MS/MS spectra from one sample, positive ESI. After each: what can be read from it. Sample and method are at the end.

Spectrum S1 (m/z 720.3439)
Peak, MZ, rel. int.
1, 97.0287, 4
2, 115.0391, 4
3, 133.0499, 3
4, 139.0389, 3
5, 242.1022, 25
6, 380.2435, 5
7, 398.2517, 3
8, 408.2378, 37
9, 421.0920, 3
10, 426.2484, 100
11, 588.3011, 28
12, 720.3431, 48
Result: Mass differences fit C5H8O4 to 588.3011. Formula candidates: C33H54NO16+ 0.74. Assuming C33H54NO16+: fragments: 588.3011 C28H46NO12+, 426.2484 C22H36NO7+, 408.2378 C22H34NO6+, 380.2435 C21H34NO5+, 242.1022 C11H16NO5+, 115.0391 C5H7O3+. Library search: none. Retention time: 228 s.

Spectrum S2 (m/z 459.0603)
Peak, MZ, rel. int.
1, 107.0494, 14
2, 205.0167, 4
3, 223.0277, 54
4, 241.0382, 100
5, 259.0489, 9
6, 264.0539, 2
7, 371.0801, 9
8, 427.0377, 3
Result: Fragments with one fitting formula: 107.0494 C7H7O+. Formula candidates: C19H15N4O8S+ 0.09. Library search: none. Retention time: 229 s.

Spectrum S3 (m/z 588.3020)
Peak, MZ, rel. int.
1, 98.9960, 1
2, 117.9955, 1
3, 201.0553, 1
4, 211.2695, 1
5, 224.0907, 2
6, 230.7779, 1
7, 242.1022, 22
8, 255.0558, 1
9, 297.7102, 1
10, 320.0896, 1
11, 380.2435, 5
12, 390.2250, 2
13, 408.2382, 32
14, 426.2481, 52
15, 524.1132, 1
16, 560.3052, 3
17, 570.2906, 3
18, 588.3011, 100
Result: Ion formula probably C28H46NO12+. (p = 0.66). Retention time: 229 s.
Peak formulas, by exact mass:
  242.1022 C11H16NO5+
  380.2435 C21H34NO5+
  408.2382 C22H34NO6+ (C6H12O6 lost)
  426.2481 C22H36NO7+ (C6H10O5 lost)
  560.3052 C27H46NO11+ (CO lost)
  570.2906 C28H44NO11+ (H2O lost)
  588.3011 C28H46NO12+ precursor

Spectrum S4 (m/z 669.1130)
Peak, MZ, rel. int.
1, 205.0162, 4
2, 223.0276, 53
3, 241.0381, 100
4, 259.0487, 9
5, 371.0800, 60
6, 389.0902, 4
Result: Ion formula probably C27H26NO19+. The selected precursor is its M+1 isotope peak. Retention time: 230 s.

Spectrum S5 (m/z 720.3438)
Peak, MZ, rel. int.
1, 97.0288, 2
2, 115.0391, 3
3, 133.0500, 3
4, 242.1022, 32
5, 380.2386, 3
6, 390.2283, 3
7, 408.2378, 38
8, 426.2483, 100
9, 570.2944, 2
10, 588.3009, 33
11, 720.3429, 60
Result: Mass differences fit C5H8O4 to 588.3009. Formula candidates: C33H54NO16+ 0.85. Assuming C33H54NO16+: peaks explained: 588.3009 C28H46NO12+, 426.2483 C22H36NO7+, 408.2378 C22H34NO6+, 242.1022 C11H16NO5+. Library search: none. Retention time: 231 s.

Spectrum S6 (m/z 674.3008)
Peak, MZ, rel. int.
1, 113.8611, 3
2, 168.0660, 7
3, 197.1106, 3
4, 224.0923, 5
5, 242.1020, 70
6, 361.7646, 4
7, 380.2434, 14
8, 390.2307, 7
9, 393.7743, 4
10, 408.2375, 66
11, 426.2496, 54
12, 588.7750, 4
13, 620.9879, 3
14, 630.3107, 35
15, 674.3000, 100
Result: Mass differences fit CO2 to 630.3107. Fragments with one fitting formula: 168.0660 C8H10NO3+. Formula candidates: C31H48NO15+ 0.27. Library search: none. Retention time: 233 s.

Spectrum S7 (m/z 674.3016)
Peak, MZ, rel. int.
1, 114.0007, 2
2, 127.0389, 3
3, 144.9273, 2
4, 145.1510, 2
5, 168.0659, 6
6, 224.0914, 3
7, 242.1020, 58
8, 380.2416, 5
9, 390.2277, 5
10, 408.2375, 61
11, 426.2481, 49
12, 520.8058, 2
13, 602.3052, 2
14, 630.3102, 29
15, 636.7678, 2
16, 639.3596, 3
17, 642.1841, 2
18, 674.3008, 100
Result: Mass differences fit CO2 to 630.3102. Formula candidates: C31H48NO15+ 0.65. Assuming C31H48NO15+: fragment formulas: 630.3102 C30H48NO13+, 426.2481 C22H36NO7+, 408.2375 C22H34NO6+, 390.2277 C22H32NO5+, 242.1020 C11H16NO5+, 224.0914 C11H14NO4+, 168.0659 C8H10NO3+, 127.0389 C6H7O3+. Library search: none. Retention time: 234 s.

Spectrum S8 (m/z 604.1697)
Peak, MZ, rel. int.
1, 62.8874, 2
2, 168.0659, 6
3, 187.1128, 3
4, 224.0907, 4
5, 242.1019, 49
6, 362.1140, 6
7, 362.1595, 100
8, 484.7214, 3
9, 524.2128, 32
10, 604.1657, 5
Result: Mass differences fit SO3 to 524.2128. Fragments with one fitting formula: 168.0659 C8H10NO3+. Formula: undetermined. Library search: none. Retention time: 236 s.

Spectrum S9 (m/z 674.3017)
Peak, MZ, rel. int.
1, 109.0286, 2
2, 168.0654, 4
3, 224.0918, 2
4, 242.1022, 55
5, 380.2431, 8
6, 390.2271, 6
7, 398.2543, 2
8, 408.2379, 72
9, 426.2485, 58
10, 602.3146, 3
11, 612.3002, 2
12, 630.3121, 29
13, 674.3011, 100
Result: Mass differences fit CO2 to 630.3121. Formula candidates: C31H48NO15+ 0.89. Assuming C31H48NO15+: assigned ions: 630.3121 C30H48NO13+, 426.2485 C22H36NO7+, 408.2379 C22H34NO6+, 390.2271 C22H32NO5+, 380.2431 C21H34NO5+, 242.1022 C11H16NO5+, 168.0654 C8H10NO3+. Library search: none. Retention time: 236 s.

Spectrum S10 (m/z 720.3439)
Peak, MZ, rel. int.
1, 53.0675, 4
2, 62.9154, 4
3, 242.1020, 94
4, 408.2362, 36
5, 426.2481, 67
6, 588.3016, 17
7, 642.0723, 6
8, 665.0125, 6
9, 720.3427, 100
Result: Mass differences fit C5H8O4 to 588.3016. Formula candidates: C33H54NO16+ 0.66. Assuming C33H54NO16+: assigned ions: 588.3016 C28H46NO12+, 426.2481 C22H36NO7+, 242.1020 C11H16NO5+. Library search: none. Retention time: 236 s.

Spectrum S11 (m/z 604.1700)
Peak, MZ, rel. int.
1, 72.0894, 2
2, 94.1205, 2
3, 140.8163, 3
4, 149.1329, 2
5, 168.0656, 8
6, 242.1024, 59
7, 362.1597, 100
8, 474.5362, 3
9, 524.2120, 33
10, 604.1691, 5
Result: Mass differences fit SO3 to 524.2120. Fragments with one fitting formula: 168.0656 C8H10NO3+. Formula candidates: C25H34NO14S+ 0.26. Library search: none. Retention time: 237 s.

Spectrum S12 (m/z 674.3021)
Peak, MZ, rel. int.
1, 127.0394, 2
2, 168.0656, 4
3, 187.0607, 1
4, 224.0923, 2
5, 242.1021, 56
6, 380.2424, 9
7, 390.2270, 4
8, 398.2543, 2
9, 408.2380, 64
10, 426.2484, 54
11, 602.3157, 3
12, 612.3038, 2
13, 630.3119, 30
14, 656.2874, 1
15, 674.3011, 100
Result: Mass differences fit CO2 to 630.3119. Formula candidates: C31H48NO15+ 0.84. Assuming C31H48NO15+: peaks explained: 630.3119 C30H48NO13+, 602.3157 C29H48NO12+, 426.2484 C22H36NO7+, 408.2380 C22H34NO6+, 390.2270 C22H32NO5+, 380.2424 C21H34NO5+, 242.1021 C11H16NO5+, 168.0656 C8H10NO3+. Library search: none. Retention time: 237 s.

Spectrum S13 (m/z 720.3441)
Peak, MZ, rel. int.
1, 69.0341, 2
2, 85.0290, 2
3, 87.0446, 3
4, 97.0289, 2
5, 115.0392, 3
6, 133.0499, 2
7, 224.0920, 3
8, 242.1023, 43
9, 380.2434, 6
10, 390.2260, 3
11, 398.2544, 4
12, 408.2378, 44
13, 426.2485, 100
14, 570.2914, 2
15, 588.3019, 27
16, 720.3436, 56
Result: Mass differences fit C5H8O4 to 588.3019. Formula candidates: C33H54NO16+ 0.85. Assuming C33H54NO16+: peaks explained: 588.3019 C28H46NO12+, 426.2485 C22H36NO7+, 408.2378 C22H34NO6+, 380.2434 C21H34NO5+, 242.1023 C11H16NO5+. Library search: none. Retention time: 238 s.

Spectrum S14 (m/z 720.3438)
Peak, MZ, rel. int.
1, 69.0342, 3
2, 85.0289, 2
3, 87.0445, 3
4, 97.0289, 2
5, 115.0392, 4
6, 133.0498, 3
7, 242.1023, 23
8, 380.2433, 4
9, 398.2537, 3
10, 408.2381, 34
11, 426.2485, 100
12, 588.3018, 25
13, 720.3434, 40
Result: Mass differences fit C5H8O4 to 588.3018. Formula candidates: C33H54NO16+ 0.83. Assuming C33H54NO16+: fragments: 588.3018 C28H46NO12+, 426.2485 C22H36NO7+, 408.2381 C22H34NO6+, 242.1023 C11H16NO5+. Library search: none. Retention time: 239 s.

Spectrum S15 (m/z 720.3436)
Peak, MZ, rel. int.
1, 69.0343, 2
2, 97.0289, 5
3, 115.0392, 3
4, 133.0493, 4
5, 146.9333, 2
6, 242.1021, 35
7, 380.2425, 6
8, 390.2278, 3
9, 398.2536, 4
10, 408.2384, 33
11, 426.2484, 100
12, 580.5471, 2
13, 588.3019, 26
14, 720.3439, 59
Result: Mass differences fit C5H8O4 to 588.3019. Formula candidates: C33H54NO16+ 0.85. Assuming C33H54NO16+: assigned ions: 588.3019 C28H46NO12+, 426.2484 C22H36NO7+, 408.2384 C22H34NO6+, 398.2536 C21H36NO6+, 380.2425 C21H34NO5+, 242.1021 C11H16NO5+, 133.0493 C5H9O4+, 97.0289 C5H5O2+. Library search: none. Retention time: 240 s.

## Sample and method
Source: Microsorum musifolium
MS platform: Orbitrap Fusion
Material: leaf
Setting: botanical garden, adult live plants
Data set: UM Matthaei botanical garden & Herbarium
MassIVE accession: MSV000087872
